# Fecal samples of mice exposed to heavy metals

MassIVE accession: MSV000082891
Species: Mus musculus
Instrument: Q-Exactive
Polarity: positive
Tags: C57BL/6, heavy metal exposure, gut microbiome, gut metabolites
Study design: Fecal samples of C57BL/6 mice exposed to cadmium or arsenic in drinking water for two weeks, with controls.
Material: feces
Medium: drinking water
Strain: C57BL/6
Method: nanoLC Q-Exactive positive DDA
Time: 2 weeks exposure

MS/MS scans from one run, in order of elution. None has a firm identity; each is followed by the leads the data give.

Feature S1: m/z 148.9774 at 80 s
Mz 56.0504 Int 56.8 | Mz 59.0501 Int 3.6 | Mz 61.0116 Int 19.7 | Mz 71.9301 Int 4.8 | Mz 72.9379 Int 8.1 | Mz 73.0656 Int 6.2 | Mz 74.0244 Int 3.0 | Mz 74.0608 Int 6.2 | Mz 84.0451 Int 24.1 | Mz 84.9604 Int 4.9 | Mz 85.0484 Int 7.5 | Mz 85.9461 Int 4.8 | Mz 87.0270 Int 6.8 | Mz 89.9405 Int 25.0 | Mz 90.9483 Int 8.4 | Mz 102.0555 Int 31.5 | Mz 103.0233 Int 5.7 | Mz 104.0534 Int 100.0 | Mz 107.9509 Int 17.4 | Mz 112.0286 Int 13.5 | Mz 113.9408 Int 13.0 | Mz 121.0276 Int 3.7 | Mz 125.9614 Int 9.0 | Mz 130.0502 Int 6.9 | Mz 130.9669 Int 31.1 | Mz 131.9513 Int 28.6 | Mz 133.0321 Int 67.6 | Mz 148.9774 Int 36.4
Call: Likely iron adduct ion: FeC2H7NO3+. This scan alone may not settle the call.

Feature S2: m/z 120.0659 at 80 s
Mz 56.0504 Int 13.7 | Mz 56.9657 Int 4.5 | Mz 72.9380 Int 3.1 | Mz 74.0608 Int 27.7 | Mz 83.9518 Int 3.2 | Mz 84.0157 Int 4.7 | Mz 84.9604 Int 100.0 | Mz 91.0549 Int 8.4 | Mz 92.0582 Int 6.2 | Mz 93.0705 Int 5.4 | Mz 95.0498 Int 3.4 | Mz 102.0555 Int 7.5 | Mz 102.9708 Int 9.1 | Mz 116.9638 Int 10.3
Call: Ion formula C4H10NO3+; adduct and structure open. Some main peaks are unassigned, so the spectrum may be mixed.

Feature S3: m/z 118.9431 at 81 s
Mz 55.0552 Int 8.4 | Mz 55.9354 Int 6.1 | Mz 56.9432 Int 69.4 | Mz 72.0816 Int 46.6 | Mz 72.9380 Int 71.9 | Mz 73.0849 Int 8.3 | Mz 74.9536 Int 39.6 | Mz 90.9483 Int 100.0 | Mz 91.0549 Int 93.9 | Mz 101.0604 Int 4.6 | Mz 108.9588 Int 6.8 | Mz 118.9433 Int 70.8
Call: Likely iron adduct ion: FeCH3O3+.

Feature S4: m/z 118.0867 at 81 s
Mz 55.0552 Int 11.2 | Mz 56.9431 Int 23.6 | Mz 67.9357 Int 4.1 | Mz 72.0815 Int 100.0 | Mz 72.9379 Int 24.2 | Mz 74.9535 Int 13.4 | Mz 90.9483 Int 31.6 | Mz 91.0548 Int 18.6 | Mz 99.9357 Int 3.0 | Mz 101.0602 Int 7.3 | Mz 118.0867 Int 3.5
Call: Ion formula C5H12NO2+; adduct and structure open. Some main peaks are unassigned, so the spectrum may be mixed.

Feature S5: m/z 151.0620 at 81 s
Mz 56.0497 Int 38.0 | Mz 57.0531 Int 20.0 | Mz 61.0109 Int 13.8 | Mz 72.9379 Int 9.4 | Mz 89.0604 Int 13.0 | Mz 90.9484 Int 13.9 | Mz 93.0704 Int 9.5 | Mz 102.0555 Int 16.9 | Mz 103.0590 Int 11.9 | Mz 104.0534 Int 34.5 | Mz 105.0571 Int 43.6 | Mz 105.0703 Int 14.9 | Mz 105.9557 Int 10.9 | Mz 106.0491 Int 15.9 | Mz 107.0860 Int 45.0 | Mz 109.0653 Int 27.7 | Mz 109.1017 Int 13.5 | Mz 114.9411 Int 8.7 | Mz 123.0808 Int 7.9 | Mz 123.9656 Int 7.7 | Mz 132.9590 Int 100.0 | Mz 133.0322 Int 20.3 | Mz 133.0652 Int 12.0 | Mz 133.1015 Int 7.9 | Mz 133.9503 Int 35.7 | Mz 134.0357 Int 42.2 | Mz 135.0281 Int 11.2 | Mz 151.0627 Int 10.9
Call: Ion formula C5H12NO2S+; adduct and structure open. What was isolated is the M+1 isotope of that ion.

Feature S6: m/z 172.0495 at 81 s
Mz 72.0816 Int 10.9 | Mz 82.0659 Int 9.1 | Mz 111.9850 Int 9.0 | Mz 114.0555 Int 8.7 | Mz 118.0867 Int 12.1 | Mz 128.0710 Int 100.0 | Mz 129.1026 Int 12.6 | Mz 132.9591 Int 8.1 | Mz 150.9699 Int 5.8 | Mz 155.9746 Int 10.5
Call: By mass alone: 114.0555 C5H8NO2+. No confident formula. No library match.

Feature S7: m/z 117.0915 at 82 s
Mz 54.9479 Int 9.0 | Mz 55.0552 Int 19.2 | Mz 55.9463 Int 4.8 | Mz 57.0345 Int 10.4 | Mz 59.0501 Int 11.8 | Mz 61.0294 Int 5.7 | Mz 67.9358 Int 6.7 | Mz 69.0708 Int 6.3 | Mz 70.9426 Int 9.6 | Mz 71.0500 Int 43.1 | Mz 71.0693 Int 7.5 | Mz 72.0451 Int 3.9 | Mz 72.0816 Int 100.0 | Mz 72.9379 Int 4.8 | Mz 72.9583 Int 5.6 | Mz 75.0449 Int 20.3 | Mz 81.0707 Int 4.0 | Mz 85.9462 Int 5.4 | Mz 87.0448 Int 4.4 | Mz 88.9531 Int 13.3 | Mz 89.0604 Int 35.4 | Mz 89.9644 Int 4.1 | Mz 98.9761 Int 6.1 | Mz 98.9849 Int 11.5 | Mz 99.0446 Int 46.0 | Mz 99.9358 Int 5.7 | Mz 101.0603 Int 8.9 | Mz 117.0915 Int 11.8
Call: Likely formula C6H12O2 ([M+H]+, ion C6H13O2+). Some main peaks are unassigned, so the spectrum may be mixed.

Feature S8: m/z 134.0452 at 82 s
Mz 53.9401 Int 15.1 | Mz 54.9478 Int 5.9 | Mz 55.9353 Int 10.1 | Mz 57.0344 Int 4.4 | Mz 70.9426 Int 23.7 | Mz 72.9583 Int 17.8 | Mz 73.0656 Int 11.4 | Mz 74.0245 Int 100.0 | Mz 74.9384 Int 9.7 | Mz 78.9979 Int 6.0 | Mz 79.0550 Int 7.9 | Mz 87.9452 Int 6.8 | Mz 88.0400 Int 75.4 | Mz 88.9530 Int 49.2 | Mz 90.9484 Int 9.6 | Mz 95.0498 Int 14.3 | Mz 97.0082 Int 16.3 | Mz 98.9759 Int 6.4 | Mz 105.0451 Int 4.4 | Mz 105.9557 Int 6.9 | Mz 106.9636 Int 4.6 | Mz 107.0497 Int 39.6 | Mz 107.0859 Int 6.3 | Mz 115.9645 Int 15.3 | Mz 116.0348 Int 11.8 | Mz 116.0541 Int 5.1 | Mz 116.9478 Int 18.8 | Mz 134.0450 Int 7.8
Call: [M+H]+ of C4H7NO4, probably Aspartic acid, NC(CC(=O)O)C(=O)O. Some main peaks are unassigned, so the spectrum may be mixed.

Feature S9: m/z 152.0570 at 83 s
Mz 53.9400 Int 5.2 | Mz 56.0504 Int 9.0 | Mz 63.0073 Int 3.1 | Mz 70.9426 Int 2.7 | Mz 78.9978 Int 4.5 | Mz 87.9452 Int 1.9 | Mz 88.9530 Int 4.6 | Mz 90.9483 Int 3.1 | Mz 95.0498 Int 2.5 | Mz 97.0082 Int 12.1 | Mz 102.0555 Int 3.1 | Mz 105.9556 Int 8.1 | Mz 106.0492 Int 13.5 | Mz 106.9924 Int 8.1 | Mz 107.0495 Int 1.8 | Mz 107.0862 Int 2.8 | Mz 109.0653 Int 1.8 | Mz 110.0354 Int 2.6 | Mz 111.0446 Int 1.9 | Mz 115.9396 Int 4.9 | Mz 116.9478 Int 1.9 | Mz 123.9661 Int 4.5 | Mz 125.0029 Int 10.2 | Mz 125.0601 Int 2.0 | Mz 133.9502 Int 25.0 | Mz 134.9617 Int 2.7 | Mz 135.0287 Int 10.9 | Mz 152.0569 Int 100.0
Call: Best ion formula, uncertain: C5H6N5O+. The call may need more than this one scan.

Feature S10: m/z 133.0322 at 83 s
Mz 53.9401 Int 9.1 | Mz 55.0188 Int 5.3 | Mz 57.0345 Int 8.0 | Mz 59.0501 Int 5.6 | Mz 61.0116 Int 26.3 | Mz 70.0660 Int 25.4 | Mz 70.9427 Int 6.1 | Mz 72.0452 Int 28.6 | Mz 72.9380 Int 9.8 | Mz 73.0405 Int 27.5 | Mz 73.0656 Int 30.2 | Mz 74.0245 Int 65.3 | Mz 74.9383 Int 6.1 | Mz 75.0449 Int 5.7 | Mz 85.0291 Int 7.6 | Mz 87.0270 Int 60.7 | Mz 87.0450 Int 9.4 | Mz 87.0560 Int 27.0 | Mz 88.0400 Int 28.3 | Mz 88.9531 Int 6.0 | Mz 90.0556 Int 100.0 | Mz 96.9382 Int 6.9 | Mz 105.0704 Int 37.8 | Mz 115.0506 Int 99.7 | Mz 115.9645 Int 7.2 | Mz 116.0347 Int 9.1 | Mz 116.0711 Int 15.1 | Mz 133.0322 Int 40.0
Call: Precursor loses CH2O2 to 87.0270. By mass alone: 87.0560 C3H7N2O+, 87.0450 C4H7O2+, 85.0291 C4H5O2+, 75.0449 C3H7O2+, 73.0656 C4H9O+, 73.0405 C2H5N2O+, 72.0452 C3H6NO+, 59.0501 C3H7O+, 57.0345 C3H5O+, 55.0188 C3H3O+. No confident formula. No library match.

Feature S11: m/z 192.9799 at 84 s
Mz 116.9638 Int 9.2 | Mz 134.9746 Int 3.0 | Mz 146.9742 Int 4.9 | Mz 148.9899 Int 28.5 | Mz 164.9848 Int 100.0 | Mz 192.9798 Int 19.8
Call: Reads as inorganic or metal-containing ion.

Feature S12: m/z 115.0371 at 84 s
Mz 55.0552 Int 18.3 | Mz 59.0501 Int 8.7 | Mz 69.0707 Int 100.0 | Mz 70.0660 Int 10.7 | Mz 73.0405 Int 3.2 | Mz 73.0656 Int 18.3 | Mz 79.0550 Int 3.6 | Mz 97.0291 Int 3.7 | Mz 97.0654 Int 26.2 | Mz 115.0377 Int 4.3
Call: By mass alone: 59.0501 C3H7O+. No confident formula. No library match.

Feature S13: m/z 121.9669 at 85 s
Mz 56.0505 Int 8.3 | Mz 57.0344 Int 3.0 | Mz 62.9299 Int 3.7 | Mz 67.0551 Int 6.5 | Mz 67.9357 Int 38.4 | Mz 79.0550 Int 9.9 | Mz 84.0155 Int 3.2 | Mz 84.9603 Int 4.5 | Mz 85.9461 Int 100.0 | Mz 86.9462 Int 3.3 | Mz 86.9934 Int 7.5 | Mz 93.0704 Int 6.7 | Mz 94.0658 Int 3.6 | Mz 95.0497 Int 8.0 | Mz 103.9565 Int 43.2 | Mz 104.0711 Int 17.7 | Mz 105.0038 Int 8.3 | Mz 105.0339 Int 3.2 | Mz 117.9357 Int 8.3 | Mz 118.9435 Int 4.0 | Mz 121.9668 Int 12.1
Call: Likely chromium adduct ion: CrH6O4+.

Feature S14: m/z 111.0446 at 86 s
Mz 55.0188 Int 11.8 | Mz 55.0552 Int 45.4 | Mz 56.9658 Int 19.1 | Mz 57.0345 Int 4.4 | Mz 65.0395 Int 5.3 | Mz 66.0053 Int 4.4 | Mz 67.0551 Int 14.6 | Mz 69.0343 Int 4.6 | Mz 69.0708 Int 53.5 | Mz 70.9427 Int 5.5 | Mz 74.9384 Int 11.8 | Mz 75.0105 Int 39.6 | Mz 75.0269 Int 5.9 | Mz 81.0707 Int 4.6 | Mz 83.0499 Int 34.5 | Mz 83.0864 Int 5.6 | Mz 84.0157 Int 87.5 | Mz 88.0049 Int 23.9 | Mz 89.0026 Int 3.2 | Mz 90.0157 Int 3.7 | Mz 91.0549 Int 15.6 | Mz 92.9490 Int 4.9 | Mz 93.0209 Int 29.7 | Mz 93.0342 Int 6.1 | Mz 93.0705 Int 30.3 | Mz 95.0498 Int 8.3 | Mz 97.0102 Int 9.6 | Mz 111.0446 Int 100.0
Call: Best ion formula, uncertain: C6H7O2+. This scan alone may not settle the call. Some main peaks are unassigned, so the spectrum may be mixed.

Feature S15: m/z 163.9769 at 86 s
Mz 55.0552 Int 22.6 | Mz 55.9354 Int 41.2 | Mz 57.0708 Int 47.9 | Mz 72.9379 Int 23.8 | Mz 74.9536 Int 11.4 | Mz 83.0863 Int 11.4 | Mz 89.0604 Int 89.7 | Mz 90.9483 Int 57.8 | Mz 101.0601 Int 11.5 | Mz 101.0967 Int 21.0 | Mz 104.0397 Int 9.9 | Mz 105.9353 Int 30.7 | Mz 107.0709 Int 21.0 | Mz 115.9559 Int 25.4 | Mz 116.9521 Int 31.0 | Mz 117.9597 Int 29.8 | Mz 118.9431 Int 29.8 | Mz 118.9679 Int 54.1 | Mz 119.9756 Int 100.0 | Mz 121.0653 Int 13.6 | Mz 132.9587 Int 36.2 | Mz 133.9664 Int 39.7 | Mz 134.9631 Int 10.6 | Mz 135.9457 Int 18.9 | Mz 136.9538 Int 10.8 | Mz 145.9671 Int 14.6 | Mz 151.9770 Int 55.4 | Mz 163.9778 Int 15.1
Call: Reads as inorganic or metal-containing ion.

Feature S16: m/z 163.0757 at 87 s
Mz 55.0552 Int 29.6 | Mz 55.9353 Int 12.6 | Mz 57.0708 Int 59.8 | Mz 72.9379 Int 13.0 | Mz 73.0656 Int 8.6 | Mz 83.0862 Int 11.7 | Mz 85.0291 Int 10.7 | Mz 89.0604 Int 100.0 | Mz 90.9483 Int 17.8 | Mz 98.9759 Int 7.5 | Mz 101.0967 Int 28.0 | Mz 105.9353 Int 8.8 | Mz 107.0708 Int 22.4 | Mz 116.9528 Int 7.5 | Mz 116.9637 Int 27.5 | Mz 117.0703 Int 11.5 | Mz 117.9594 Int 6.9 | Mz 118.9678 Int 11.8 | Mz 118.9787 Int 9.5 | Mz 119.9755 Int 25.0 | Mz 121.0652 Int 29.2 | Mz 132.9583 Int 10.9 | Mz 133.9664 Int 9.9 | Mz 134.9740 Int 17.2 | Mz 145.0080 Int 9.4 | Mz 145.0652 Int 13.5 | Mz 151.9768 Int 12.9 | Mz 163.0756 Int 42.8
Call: Likely formula C10H10O2 ([M+H]+, ion C10H11O2+).

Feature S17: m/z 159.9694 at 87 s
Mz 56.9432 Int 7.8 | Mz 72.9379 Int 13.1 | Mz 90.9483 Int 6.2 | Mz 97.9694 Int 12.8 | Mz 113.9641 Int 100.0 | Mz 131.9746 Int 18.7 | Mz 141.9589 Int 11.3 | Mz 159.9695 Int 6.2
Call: Reads as inorganic or metal-containing ion.

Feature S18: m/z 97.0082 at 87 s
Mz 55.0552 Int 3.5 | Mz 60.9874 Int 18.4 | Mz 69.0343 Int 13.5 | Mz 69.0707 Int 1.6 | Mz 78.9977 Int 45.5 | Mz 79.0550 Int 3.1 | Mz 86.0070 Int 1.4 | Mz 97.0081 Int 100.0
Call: Precursor loses H2O to 78.9977, 2 H2O to 60.9874. No confident formula. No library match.

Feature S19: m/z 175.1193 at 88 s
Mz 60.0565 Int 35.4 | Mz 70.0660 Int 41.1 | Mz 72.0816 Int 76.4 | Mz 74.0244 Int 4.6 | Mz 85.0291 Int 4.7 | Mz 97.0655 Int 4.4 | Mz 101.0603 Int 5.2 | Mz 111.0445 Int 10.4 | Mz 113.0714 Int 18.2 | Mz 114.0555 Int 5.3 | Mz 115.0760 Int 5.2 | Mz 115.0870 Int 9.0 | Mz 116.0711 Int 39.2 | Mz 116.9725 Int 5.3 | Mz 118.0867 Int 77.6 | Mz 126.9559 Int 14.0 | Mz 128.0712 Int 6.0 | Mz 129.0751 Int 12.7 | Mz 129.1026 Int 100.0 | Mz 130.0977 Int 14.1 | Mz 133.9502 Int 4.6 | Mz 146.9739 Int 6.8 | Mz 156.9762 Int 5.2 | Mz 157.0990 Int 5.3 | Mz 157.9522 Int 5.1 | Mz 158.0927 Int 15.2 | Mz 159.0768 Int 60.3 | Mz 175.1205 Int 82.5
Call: Ion formula C6H15N4O2+; adduct and structure open.
Annotated peaks: 70.0660 = C4H8N+; 72.0816 = C4H10N+; 74.0244 = C2H4NO2+; 85.0291 = C4H5O2+ (C2H10N4 lost); 113.0714 = C5H9N2O+ (CH6N2O lost); 114.0555 = C5H8NO2+ (CH7N3 lost); 115.0870 = C5H11N2O+ (CH4N2O lost); 116.0711 = C5H10NO2+ (CH5N3 lost); 118.0867 = C5H12NO2+ (CH3N3 lost); 130.0977 = C5H12N3O+ (CH3NO lost); 158.0927 = C6H12N3O2+ (NH3 lost); 175.1205 = C6H15N4O2+ (precursor)
